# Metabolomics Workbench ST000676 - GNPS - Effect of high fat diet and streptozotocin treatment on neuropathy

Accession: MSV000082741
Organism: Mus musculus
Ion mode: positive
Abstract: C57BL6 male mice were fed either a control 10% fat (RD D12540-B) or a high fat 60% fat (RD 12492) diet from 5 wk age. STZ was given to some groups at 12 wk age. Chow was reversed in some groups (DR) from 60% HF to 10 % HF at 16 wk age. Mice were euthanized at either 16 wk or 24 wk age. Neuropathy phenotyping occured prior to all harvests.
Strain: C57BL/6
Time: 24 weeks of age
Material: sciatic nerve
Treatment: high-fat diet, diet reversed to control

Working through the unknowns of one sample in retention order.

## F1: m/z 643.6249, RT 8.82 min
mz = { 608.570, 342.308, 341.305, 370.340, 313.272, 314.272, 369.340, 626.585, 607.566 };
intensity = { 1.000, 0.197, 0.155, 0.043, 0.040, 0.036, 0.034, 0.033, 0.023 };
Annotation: Formula candidates: C40H83O5+ (score 0.53, explains 59%). If right, neutral C40H82O5, [M+H]+. Under C40H83O5+: fragment formulas: 341.305 C21H41O3+, 313.272 C19H37O3+.

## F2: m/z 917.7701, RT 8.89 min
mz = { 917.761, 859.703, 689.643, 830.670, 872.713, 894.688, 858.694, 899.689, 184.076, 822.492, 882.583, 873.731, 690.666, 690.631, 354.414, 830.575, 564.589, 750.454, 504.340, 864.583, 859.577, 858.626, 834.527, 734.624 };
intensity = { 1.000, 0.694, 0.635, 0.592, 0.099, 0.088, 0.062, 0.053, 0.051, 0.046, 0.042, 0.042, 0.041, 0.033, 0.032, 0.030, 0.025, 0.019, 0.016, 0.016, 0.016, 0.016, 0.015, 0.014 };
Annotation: Tentatively the lipid PC 44:1 (C52H102NO8P, [M+NH4]+).
Peak assignments: 184.076 C12H10NO+; 858.694 C49H97NO8P+ (loss of C3H9N); 872.713 C50H99NO8P+ (loss of C2H7N); 873.731 C51H102O8P+ (loss of CH4N2); 917.761 precursor

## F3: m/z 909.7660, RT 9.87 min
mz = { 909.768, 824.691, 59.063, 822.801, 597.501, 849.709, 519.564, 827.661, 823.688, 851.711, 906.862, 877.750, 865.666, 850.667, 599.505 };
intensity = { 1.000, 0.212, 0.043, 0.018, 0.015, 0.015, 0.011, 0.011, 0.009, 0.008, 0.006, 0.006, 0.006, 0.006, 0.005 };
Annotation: Best ion formula, uncertain: C57H101N2O6+. This ion alone may not settle the call.
Peak assignments: 597.501 C38H65N2O3+; 823.688 C52H91N2O5+ (loss of C5H10O); 824.691 C56H90NO3+ (loss of CH11NO3); 849.709 C54H93N2O5+ (loss of C3H8O); 909.768 precursor

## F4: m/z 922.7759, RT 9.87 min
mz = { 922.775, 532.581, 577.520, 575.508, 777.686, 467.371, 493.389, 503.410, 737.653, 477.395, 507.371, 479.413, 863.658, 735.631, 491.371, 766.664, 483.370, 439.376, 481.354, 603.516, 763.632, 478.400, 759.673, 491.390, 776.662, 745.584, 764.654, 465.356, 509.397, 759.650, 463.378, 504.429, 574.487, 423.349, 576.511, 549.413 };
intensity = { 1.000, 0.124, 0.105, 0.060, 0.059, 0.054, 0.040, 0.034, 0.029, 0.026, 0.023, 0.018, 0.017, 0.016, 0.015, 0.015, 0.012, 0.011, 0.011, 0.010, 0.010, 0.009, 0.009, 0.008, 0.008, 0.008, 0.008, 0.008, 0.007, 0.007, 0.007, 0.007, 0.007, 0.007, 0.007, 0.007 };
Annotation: Best ion formula, uncertain: C59H102NO6+. The selected precursor is its M+2 isotope peak.

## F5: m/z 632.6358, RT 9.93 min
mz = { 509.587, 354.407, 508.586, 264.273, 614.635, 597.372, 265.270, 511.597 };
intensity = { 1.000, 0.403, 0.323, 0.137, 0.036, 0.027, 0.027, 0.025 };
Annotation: Best ion formula, uncertain: C42H82NO2+.

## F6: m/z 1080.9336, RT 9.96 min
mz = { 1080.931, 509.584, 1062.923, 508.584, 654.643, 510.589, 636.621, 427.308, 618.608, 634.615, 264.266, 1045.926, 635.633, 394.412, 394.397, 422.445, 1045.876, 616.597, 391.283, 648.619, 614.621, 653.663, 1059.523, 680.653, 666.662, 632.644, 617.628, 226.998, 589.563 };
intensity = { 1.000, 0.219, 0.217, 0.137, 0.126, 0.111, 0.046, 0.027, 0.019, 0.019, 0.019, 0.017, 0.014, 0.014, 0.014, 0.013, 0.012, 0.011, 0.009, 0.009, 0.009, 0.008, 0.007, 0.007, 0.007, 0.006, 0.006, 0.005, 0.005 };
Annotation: Best ion formula, uncertain: C65H124NO10+. The selected precursor is its M+2 isotope peak.

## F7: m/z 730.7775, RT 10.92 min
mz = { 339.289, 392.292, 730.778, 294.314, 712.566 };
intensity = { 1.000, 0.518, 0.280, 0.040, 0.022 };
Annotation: Formula candidates: C50H100NO+ (score 0.33, explains 73%).

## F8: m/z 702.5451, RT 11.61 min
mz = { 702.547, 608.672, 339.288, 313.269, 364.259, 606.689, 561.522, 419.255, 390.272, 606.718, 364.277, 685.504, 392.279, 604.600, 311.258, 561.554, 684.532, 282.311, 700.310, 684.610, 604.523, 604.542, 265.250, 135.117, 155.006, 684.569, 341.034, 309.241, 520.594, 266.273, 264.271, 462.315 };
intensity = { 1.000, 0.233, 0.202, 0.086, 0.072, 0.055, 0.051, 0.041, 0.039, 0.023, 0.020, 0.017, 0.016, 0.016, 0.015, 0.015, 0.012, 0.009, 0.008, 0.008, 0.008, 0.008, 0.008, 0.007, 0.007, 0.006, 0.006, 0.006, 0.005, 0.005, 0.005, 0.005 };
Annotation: Ion formula C39H77NO7P+; adduct and structure open.

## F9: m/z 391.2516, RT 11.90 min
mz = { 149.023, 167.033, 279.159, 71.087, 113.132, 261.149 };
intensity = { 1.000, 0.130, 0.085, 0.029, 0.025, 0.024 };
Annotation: Best ion formula, uncertain: C20H39O5S+. This spectrum alone may not be enough to confirm it.
